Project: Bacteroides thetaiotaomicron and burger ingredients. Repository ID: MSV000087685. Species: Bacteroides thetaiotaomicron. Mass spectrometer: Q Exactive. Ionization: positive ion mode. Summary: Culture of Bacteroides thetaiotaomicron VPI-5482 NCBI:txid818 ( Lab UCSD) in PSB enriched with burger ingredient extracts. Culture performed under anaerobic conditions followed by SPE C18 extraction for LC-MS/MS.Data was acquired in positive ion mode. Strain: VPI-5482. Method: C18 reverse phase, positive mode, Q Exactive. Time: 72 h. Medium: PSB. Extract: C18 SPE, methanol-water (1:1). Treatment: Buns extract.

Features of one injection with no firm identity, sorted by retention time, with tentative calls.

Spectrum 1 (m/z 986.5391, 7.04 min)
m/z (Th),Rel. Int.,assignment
70.0655,999,C4H8N+
183.1495,533,C10H19N2O+
155.0818,451,C7H11N2O2+
217.1341,303,C13H17N2O+
337.2241,302,C17H29N4O3+
136.0757,186,C8H10NO+
365.2166,177,C17H33O8+
235.1447,158,C13H19N2O2+
252.1348,143,C12H18N3O3+
245.1295,133,C14H17N2O2+
263.1394,116,C14H19N2O3+
116.0709,71,C5H10NO2+
240.1694,69,
120.0808,62,C8H10N+
211.1439,56,C11H19N2O2+
480.2809,55,
729.6547,49,
343.3630,41,
72.9062,37,
72.0811,36,
What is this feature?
[M+H]+ of C51H71N9O11; a weak lead is CCC(C)C(NC(=O)C1CCCN1C(=O)CNC(=O)C1CCCN1C(=O)C(Cc1ccccc1)NC(=O)C1CCCN1C(=O)C(Cc1ccc(O)cc1)NC(=O)C(N)C(C)C)C(=O)N1CCCC1C(=O)O or something close to it. (p = 0.52).
Ranked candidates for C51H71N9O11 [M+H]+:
- CCC(C)C(NC(=O)C1CCCN1C(=O)CNC(=O)C1CCCN1C(=O)C(Cc1ccccc1)NC(=O)C1CCCN1C(=O)C(Cc1ccc(O)cc1)NC(=O)C(N)C(C)C)C(=O)N1CCCC1C(=O)O: 0.35
- not listed: 0.65

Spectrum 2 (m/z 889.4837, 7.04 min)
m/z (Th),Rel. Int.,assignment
70.0655,999,C4H8N+
229.1549,757,C11H21N2O3+
383.2293,321,
217.1339,319,C13H17N2O+
155.0816,280,C7H11N2O2+
136.0758,202,C8H10NO+
286.1764,151,C13H24N3O4+
235.1440,144,C13H19N2O2+
127.0867,141,C6H11N2O+
245.1290,130,C14H17N2O2+
263.1387,115,C14H19N2O3+
120.0808,62,C8H10N+
183.1495,58,C10H19N2O+
72.0811,57,C4H10N+
270.1472,30,
252.1346,24,
360.1932,23,
169.1341,20,
399.2044,20,
What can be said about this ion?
[M+H]+ of C46H64N8O10; a weak lead is CCC(C)C(NC(=O)C1CCCN1C(=O)CNC(=O)C1CCCN1C(=O)C(Cc1ccccc1)NC(=O)C1CCCN1C(=O)C(Cc1ccc(O)cc1)NC(=O)C(N)C(C)C)C(=O)O or something close to it. Likely class: Carboxylic acids and derivatives. (p = 0.52).
Ranked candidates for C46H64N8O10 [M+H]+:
- CCC(C)C(NC(=O)C1CCCN1C(=O)CNC(=O)C1CCCN1C(=O)C(Cc1ccccc1)NC(=O)C1CCCN1C(=O)C(Cc1ccc(O)cc1)NC(=O)C(N)C(C)C)C(=O)O: 0.23
- CCC(C)C(NC(=O)C1CCCN1C(=O)CNC(=O)C1CCCN1C(=O)C(Cc1ccccc1)NC(=O)C1CCCN1C(=O)C(NC(=O)C(N)Cc1ccc(O)cc1)C(C)C)C(=O)O (in silico): 0.03
- not listed: 0.74

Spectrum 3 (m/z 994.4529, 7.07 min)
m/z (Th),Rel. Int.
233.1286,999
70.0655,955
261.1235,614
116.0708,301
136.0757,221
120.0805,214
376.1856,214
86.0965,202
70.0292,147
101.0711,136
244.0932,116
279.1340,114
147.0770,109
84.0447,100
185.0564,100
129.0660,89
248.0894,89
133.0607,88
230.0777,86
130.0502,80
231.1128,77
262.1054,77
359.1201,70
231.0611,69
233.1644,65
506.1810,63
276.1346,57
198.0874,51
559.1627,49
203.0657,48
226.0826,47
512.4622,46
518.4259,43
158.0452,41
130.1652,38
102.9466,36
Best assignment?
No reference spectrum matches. No confident formula. Low-mass fragments fit 147.0770 C5H11N2O3+, 136.0757 C8H10NO+, 130.0502 C5H8NO3+, 129.0660 C5H9N2O2+, 120.0805 C8H10N+, 116.0708 C5H10NO2+, 101.0711 C4H9N2O+, 86.0965 C5H12N+, 84.0447 C4H6NO+, 70.0655 C4H8N+, 70.0292 C3H4NO+.

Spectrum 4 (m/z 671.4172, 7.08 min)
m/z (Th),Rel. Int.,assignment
70.0655,999,C4H8N+
473.2763,523,C25H37N4O5+
120.0808,350,C8H10N+
217.1340,335,C13H17N2O+
245.1308,174,
72.0812,172,C4H10N+
126.0551,155,C6H8NO2+
279.1700,145,C15H23N2O3+
98.0602,139,C5H8NO+
86.0966,91,C5H12N+
360.1921,89,C19H26N3O4+
171.1493,86,C9H19N2O+
376.2234,72,C20H30N3O4+
195.1129,64,C10H15N2O2+
199.1449,53,C10H19N2O2+
342.1822,48,C19H24N3O3+
197.1288,31,
263.1391,29,
548.2039,28,
230.1138,28,
225.1239,25,
167.1183,25,
281.2789,25,
84.0446,24,
165.9435,23,
181.8341,22,
296.2348,21,
154.0873,20,
189.2257,20,
Identity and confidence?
[M+H]+ of C35H54N6O7; a weak lead is CC(C)CC(NC(=O)C(Cc1ccccc1)NC(=O)C1CCCN1C(=O)C1CCCN1C(=O)C(NC(=O)C(N)C(C)C)C(C)C)C(=O)O or something close to it. Likely class: Polypeptides. (p = 0.60).
Ranked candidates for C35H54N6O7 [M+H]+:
- CC(C)CC(NC(=O)C(Cc1ccccc1)NC(=O)C1CCCN1C(=O)C1CCCN1C(=O)C(NC(=O)C(N)C(C)C)C(C)C)C(=O)O: 0.60
- CCC(C)C(NC(=O)C(Cc1ccccc1)NC(=O)C1CCCN1C(=O)C1CCCN1C(=O)C(NC(=O)C(N)C(C)C)C(C)C)C(=O)O (in silico): 0.04
- not listed: 0.36

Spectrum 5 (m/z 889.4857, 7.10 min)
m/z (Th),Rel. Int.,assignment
70.0655,999,C4H8N+
229.1548,709,C11H21N2O3+
383.2291,336,
217.1335,256,C13H17N2O+
155.0812,234,C7H11N2O2+
136.0761,216,C8H10NO+
286.1753,181,C11H22N6O3+•
235.1447,178,C13H19N2O2+
245.1291,150,C14H17N2O2+
263.1388,112,C14H19N2O3+
120.0810,104,C8H10N+
127.0868,83,C6H11N2O+
72.0814,60,C4H10N+
86.0966,55,C5H12N+
183.1496,47,C10H19N2O+
870.2665,44,
206.1439,42,
611.3843,40,
217.9014,37,
63.0597,34,
63.0755,28,
What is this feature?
[M+H]+ of C46H64N8O10; a weak lead is CCC(C)C(NC(=O)C1CCCN1C(=O)CNC(=O)C1CCCN1C(=O)C(Cc1ccccc1)NC(=O)C1CCCN1C(=O)C(Cc1ccc(O)cc1)NC(=O)C(N)C(C)C)C(=O)O or something close to it. Likely class: Carboxylic acids and derivatives. (p = 0.52).
Ranked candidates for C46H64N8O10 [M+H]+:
- CCC(C)C(NC(=O)C1CCCN1C(=O)CNC(=O)C1CCCN1C(=O)C(Cc1ccccc1)NC(=O)C1CCCN1C(=O)C(Cc1ccc(O)cc1)NC(=O)C(N)C(C)C)C(=O)O: 0.23
- CCC(C)C(NC(=O)C1CCCN1C(=O)CNC(=O)C1CCCN1C(=O)C(Cc1ccccc1)NC(=O)C1CCCN1C(=O)C(NC(=O)C(N)Cc1ccc(O)cc1)C(C)C)C(=O)O (in silico): 0.03
- not listed: 0.74

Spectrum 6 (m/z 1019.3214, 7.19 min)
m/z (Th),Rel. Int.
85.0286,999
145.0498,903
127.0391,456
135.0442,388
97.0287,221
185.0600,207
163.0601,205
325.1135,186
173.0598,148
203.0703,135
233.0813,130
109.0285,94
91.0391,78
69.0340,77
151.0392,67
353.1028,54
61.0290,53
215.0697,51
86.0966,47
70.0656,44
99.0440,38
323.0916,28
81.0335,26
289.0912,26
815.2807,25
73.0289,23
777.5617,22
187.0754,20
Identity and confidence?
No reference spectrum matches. No confident formula. Low-mass fragments fit 145.0498 C6H9O4+, 127.0391 C6H7O3+, 109.0285 C6H5O2+, 97.0287 C5H5O2+, 91.0391 C3H7O3+, 85.0286 C4H5O2+, 69.0340 C4H5O+, 61.0290 C2H5O2+.

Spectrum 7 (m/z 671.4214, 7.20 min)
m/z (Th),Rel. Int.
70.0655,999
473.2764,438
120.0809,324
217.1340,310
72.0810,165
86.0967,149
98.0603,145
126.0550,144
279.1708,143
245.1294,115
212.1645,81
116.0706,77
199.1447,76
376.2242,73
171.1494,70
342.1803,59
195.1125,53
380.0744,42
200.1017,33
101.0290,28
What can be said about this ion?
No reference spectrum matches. No confident formula. Low-mass fragments fit 171.1494 C9H19N2O+, 126.0550 C6H8NO2+, 120.0809 C8H10N+, 116.0706 C5H10NO2+, 98.0603 C5H8NO+, 86.0967 C5H12N+, 72.0810 C4H10N+, 70.0655 C4H8N+.

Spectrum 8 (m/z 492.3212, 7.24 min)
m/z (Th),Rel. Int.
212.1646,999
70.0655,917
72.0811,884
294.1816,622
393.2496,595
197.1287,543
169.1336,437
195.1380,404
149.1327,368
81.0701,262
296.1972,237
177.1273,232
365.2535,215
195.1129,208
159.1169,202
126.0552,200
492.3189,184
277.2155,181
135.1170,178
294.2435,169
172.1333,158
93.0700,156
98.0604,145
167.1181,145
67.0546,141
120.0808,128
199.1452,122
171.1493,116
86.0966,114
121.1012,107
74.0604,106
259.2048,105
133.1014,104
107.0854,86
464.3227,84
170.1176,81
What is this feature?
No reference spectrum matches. No confident formula. Low-mass fragments fit 172.1333 C9H18NO2+, 171.1493 C9H19N2O+, 170.1176 C9H16NO2+, 169.1336 C9H17N2O+, 167.1181 C9H15N2O+, 159.1169 C12H15+, 149.1327 C11H17+, 135.1170 C10H15+, 133.1014 C10H13+, 126.0552 C6H8NO2+, 121.1012 C9H13+, 120.0808 C8H10N+, 107.0854 C8H11+, 98.0604 C5H8NO+, 93.0700 C7H9+, 86.0966 C5H12N+, 81.0701 C6H9+, 74.0604 C3H8NO+, 72.0811 C4H10N+, 70.0655 C4H8N+, 67.0546 C5H7+.

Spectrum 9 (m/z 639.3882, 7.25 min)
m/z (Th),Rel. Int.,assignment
120.0809,999,C8H10N+
342.1815,531,C19H24N3O3+
70.0655,369,C4H8N+
199.1443,278,C10H19N2O2+
171.1493,266,C9H19N2O+
72.0811,261,C4H10N+
195.1129,215,C10H15N2O2+
126.0550,208,C6H8NO2+
212.1396,176,C10H18N3O2+
98.0601,160,C5H8NO+
217.1338,142,C13H17N2O+
314.1864,110,C18H24N3O2+
167.1182,110,C9H15N2O+
245.1289,83,C14H17N2O2+
169.1333,61,C9H17N2O+
197.1287,57,C10H17N2O2+
286.1750,49,
115.0868,44,C5H11N2O+
441.2487,42,C24H33N4O4+
413.2552,34,
86.0967,27,
253.1905,24,
298.2125,24,
What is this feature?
Ion formula probably C34H51N6O6+. (p = 0.51).
Ranked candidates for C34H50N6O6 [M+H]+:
- CC(C)C1NC(=O)C(Cc2ccccc2)NC(=O)C2CCCN2C(=O)C2CCCN2C(=O)C(C(C)C)NC(=O)C(C(C)C)NC1=O (in silico): 0.10
- not listed: 0.90

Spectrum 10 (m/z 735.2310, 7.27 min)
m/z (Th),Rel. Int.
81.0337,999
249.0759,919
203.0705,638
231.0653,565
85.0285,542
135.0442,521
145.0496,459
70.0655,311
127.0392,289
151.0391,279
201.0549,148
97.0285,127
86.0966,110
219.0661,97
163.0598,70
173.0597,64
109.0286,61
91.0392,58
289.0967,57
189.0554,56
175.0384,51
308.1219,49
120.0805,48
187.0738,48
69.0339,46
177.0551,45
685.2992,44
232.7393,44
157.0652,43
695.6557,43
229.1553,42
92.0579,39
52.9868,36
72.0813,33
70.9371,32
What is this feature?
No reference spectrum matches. Formula candidates: C26H43N2O22+, score 0.45. Low-mass fragments fit 127.0392 C6H7O3+, 109.0286 C6H5O2+, 97.0285 C5H5O2+, 91.0392 C3H7O3+, 86.0966 C5H12N+, 85.0285 C4H5O2+, 81.0337 C5H5O+, 70.0655 C4H8N+.

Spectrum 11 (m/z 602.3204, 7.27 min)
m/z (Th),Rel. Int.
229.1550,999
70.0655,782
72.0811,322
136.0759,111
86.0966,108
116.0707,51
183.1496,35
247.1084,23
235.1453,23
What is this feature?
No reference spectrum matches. Formula candidates: C33H45N3NaO6+, score 0.13. Low-mass fragments fit 136.0759 C8H10NO+, 116.0707 C5H10NO2+, 86.0966 C5H12N+, 72.0811 C4H10N+, 70.0655 C4H8N+.

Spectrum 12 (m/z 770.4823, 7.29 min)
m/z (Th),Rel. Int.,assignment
70.0655,999,C4H8N+
473.2764,696,C25H37N4O5+
120.0809,475,C8H10N+
217.1338,442,C13H17N2O+
72.0811,405,C4H10N+
171.1494,365,C9H19N2O+
199.1443,339,C10H19N2O2+
245.1287,229,C14H17N2O2+
98.0601,224,C5H8NO+
126.0551,203,C6H8NO2+
279.1707,175,C15H23N2O3+
376.2233,150,C20H30N3O4+
169.1337,140,C9H17N2O+
197.1287,123,C10H17N2O2+
342.1811,82,C19H24N3O3+
360.1918,79,C19H26N3O4+
195.1130,78,C10H15N2O2+
167.1179,72,C9H15N2O+
263.1393,57,C14H19N2O3+
296.1970,50,C15H26N3O3+
298.2130,37,
181.1336,34,
324.1925,28,
280.2023,25,
253.1917,23,
395.2648,23,
55.0548,21,
Identity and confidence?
Likely formula C40H63N7O8 ([M+H]+, ion C40H64N7O8+). Likely class: Polypeptides. (p = 0.86).
Ranked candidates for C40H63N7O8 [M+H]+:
- CC(C)CC(NC(=O)C(Cc1ccccc1)NC(=O)C1CCCN1C(=O)C1CCCN1C(=O)C(NC(=O)C(NC(=O)C(N)C(C)C)C(C)C)C(C)C)C(=O)O (in silico): 0.13
- CCC(C)C(NC(=O)C(Cc1ccccc1)NC(=O)C1CCCN1C(=O)C1CCCN1C(=O)C(NC(=O)C(NC(=O)C(N)C(C)C)C(C)C)C(C)C)C(=O)O (in silico): 0.03
- not listed: 0.84

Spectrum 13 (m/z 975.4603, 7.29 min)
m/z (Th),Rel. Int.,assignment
233.1285,999,C13H17N2O2+
340.1260,695,
70.0655,674,C4H8N+
261.1237,652,C14H17N2O3+
212.0665,565,C8H10N3O4+
229.0934,395,C8H13N4O4+
376.1874,376,
323.0991,324,
195.0402,288,C8H7N2O4+
116.0706,253,C5H10NO2+
487.1930,222,
120.0811,154,C8H10N+
136.0754,128,C8H10NO+
101.0710,91,C4H9N2O+
84.0445,64,C4H6NO+
86.0967,62,C5H12N+
627.5310,58,
116.0633,58,
668.0472,48,
279.1336,47,C14H19N2O4+
528.2570,41,
87.9790,37,
121.1434,35,
What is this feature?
Likely formula C47H62N10O13 ([M+H]+, ion C47H63N10O13+). Likely class: Polypeptides. (p = 0.86)

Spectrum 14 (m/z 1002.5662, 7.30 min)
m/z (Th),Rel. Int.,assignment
70.0655,999,C4H8N+
229.1550,958,C11H21N2O3+
136.0757,492,C8H10NO+
155.0816,400,C7H11N2O2+
217.1346,352,C13H17N2O+
383.2304,289,
86.0965,260,C5H12N+
286.1773,240,
185.1658,226,C10H21N2O+
213.1609,217,C11H21N2O2+
120.0812,155,C8H10N+
127.0872,143,C6H11N2O+
183.1491,137,C10H19N2O+
72.0813,116,C4H10N+
245.1306,107,
91.8925,90,
211.1448,83,C11H19N2O2+
381.2070,68,
667.2825,63,C31H39N8O9+
501.9869,60,
376.9234,59,
553.2592,58,
283.7753,58,
119.9160,47,
Identity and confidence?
Likely formula C52H75N9O11 ([M+H]+, ion C52H76N9O11+). (p = 0.77)

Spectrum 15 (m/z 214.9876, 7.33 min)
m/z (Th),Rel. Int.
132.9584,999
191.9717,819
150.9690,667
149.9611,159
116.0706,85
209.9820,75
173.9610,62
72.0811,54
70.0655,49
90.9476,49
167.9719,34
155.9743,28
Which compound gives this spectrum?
Reads as inorganic or metal-containing ion. (p = 0.80)
